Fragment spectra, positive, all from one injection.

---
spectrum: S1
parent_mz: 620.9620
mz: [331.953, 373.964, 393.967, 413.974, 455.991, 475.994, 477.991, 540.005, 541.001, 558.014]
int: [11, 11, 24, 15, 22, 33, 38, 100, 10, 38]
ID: Reads as inorganic or metal-containing ion. (p = 0.80). RT 364 s.

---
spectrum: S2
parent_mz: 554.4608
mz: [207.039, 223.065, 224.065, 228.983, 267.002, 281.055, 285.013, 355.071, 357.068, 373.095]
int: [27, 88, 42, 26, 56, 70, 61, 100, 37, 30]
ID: Reads as siloxane background ion. A better scan would help confirm this. (p = 0.92). RT 558 s.

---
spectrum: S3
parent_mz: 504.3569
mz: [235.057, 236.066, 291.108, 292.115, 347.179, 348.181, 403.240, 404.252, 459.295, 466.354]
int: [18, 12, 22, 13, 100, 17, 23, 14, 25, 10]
assignment: [null, null, null, null, "C22H23N2O2+", null, "C26H31N2O2+", null, "C30H39N2O2+ loss of C2H7N", null]
ID: Ion formula probably C32H46N3O2+. (p = 0.59). RT 604 s.

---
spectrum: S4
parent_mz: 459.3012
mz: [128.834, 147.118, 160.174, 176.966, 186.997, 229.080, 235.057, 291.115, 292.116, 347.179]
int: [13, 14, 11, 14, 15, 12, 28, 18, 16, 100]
assignment: [null, "C11H15+", null, null, null, null, null, "C18H15N2O2+", null, "C22H23N2O2+"]
ID: Ion formula probably C30H39N2O2+. This ion alone may not settle the call. (p = 0.51). RT 605 s.

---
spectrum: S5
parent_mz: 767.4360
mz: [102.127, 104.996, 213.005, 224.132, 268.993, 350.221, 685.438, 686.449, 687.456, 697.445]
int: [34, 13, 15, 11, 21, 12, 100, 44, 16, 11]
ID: Low-mass fragments fit 102.127 C6H16N+. Formula: undetermined. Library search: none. RT 627 s.

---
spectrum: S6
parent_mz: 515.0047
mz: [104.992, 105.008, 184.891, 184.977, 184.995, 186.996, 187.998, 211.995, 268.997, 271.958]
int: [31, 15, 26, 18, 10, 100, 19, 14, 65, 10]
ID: Tentative formulas, best first: C18H25BrKN2O4S2+ 0.36. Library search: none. RT 628 s.

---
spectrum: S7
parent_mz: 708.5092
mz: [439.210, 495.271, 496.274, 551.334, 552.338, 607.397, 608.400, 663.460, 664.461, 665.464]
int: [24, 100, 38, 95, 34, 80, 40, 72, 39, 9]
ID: Mass differences fit C2H7N to 663.460. Tentative formulas, best first: C37H75NO9P+ 0.08. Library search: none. RT 631 s.

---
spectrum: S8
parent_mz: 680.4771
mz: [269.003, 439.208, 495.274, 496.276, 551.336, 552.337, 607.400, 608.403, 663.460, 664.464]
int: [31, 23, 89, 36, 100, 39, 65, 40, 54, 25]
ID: Ion formula probably C42H67NO4P+. Some main peaks are unassigned, so the spectrum may be mixed. RT 633 s.

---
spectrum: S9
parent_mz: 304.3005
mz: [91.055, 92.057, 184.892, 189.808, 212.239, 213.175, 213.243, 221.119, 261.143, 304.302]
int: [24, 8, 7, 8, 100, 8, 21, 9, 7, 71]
assignment: ["C7H7+", null, null, null, "C14H30N+ loss of C7H8", null, null, null, null, "precursor"]
ID: Ion formula C21H38N+; adduct and structure open. Class: Benzene and substituted derivatives. A better scan would help confirm this. (p = 0.94). RT 635 s.

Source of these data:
Acquired on: impact
Preparation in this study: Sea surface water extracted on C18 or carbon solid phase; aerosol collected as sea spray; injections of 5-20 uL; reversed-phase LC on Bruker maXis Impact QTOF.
Method: injection 20 uL
Material: sea surface water
Extract: carbon solid-phase filter
Data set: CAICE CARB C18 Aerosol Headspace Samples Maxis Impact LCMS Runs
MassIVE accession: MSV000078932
